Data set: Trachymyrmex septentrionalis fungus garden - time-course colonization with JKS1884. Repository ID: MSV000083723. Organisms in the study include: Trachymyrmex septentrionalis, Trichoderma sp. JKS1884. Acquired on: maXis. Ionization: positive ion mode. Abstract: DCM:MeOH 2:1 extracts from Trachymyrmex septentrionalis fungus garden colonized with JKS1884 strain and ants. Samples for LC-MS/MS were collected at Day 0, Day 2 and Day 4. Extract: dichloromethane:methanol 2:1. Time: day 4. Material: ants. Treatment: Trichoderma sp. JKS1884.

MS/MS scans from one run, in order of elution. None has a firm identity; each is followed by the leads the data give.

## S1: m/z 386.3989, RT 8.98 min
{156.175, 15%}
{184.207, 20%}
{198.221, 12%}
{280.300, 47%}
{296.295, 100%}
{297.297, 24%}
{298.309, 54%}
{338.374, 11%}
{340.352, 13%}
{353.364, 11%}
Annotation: Fragments with one fitting formula: 156.175 C10H22N+.

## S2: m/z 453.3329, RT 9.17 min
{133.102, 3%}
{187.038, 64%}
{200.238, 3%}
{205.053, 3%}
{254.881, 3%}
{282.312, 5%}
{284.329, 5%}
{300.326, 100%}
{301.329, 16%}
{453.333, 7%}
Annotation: Best ion formula, uncertain: C28H46NaO3+. This ion alone may not settle the call.

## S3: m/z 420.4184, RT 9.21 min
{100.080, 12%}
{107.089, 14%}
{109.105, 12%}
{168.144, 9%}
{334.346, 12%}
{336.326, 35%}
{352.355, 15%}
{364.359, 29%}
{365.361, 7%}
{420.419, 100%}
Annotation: Mass differences fit C4H8 to 364.359.
